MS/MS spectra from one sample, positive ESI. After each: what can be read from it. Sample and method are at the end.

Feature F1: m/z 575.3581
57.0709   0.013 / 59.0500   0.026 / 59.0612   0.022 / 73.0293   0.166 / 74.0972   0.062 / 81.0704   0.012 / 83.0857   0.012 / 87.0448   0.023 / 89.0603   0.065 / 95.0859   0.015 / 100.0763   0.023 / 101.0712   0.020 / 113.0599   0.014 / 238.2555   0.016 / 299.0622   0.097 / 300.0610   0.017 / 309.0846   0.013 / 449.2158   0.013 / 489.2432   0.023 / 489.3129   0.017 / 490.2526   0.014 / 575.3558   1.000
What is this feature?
Small ions: 101.0712 C4H9N2O+, 100.0763 C5H10NO+, 95.0859 C7H11+, 89.0603 C4H9O2+, 87.0448 C4H7O2+, 83.0857 C6H11+, 81.0704 C6H9+, 74.0972 C4H12N+, 73.0293 C3H5O2+, 59.0612 C2H7N2+, 59.0500 C3H7O+, 57.0709 C4H9+. Possible markers: 89.0603 (polyethylene glycol unit). Formula: undetermined. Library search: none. Eluted at 1164 s.

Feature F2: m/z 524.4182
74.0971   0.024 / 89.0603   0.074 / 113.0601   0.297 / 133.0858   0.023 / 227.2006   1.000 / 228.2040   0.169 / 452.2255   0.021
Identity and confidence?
Small ions: 113.0601 C6H9O2+, 89.0603 C4H9O2+. Formula: undetermined. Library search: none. Eluted at 1166 s.

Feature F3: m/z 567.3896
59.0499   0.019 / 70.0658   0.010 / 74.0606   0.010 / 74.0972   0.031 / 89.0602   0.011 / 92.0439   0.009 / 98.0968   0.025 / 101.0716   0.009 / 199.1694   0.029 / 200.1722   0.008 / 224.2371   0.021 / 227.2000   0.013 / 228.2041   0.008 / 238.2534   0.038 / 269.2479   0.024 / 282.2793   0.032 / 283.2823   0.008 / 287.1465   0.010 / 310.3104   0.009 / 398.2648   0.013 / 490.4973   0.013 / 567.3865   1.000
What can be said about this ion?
Small ions: 101.0716 C4H9N2O+, 98.0968 C6H12N+, 89.0602 C4H9O2+, 74.0972 C4H12N+, 74.0606 C3H8NO+, 70.0658 C4H8N+, 59.0499 C3H7O+. Possible markers: 89.0602 (polyethylene glycol unit), 70.0658 (proline immonium). Formula: undetermined. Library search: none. Eluted at 1166 s.

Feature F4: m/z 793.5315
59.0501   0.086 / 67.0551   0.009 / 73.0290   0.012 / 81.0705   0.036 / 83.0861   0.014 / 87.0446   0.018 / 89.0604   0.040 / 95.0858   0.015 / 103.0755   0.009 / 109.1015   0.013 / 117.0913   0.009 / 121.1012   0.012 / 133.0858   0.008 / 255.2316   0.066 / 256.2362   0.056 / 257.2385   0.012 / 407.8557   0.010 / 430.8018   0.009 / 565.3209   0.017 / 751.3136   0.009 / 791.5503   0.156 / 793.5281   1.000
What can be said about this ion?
C39H78NaO14+; most likely C39H78O14 as [M+Na]+. No structure assigned. This ion alone may not settle the call. Eluted at 1168 s.
Assigned peaks: 59.0501 C3H7O+; 67.0551 C5H7+; 73.0290 C3H5O2+; 81.0705 C6H9+; 83.0861 C6H11+; 87.0446 C4H7O2+; 89.0604 C4H9O2+; 95.0858 C7H11+; 103.0755 C5H11O2+; 109.1015 C8H13+; 117.0913 C6H13O2+; 121.1012 C9H13+; 255.2316 C16H31O2+; 565.3209 C25H50NaO12+; 793.5281 C39H78NaO14+ (precursor)

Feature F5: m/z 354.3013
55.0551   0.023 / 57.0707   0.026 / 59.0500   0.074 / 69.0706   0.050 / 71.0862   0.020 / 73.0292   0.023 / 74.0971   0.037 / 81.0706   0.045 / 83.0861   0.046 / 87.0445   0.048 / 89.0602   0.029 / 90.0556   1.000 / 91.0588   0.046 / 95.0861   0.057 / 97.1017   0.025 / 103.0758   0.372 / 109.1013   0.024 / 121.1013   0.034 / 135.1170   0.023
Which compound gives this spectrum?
C21H40NO3+; most likely C21H39NO3 as [M+H]+. No structure assigned. Likely class: Carboxylic acids and derivatives. Eluted at 1169 s.
Assigned peaks: 59.0500 C3H7O+; 69.0706 C5H9+; 81.0706 C6H9+; 83.0861 C6H11+; 87.0445 C4H7O2+; 90.0556 C3H8NO2+; 95.0861 C7H11+; 103.0758 C5H11O2+

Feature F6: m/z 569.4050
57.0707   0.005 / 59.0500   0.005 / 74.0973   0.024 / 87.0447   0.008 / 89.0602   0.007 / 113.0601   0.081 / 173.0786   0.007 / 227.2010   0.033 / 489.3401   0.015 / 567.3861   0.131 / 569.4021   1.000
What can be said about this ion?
Small ions: 113.0601 C6H9O2+, 89.0602 C4H9O2+, 87.0447 C4H7O2+, 74.0973 C4H12N+. Formula: undetermined. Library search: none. Eluted at 1171 s.

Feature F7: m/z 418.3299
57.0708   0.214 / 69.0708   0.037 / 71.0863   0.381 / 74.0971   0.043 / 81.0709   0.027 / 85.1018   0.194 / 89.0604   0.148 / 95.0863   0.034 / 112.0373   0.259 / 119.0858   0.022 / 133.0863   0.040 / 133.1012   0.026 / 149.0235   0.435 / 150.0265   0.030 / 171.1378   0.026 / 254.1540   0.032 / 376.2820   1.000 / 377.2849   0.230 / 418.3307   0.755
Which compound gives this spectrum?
Tentative composition C24H45NNaO3+. Eluted at 1173 s.
Ranked candidates for C24H45NO3 [M+Na]+: 0.12 propan-2-yl 2-[methyl-[(Z)-octadec-9-enoyl]amino]acetate, CCCCCCCCC=CCCCCCCCC(=O)N(C)CC(=O)OC(C)C; 0.10 propan-2-yl (2S)-2-[[(Z)-octadec-9-enoyl]amino]propanoate, CCCCCCCCC=CCCCCCCCC(=O)NC(C)C(=O)OC(C)C; 0.78 other
Assigned peaks: 57.0708 C4H9+; 71.0863 C5H11+; 74.0971 C4H12N+; 85.1018 C6H13+; 112.0373 C3H7NNaO2+; 376.2820 C21H39NNaO3+; 418.3307 C24H45NNaO3+ (precursor)

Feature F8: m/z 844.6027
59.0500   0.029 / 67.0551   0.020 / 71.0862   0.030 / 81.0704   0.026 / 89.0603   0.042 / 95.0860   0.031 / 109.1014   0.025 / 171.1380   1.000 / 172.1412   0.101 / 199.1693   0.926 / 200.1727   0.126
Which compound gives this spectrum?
[M+NH4]+ of C42H82O15; a weak lead is CCCCCCCCCC(=O)OCCOCCOCCOCCOCCOCCOCCOCCOCCOCCOCCOCCOC(=O)CCCCCCC or something close to it. Eluted at 1173 s.
Ranked candidates for C42H82O15 [M+NH4]+: 0.31 CCCCCCCCCC(=O)OCCOCCOCCOCCOCCOCCOCCOCCOCCOCCOCCOCCOC(=O)CCCCCCC; 0.15 CCCCCCCCCC(=O)OCCOCCOCCOCCOCCOCCOCCOCCOCCOCCOCCOCCOC(=O)C(CC)CCCC; 0.06 CCCCCCCCCCCC(=O)OCCOCCOCCOCCOCCOCCOCCOCCOCCOCCOCCOCCOC(=O)CCCCC; 0.48 other
Assigned peaks: 89.0603 C4H9O2+; 171.1380 C10H19O2+; 199.1693 C12H23O2+

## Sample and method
Organism: Theonella swinhoei
MS platform: Q Exactive
Strain: yellow chemotype
Title: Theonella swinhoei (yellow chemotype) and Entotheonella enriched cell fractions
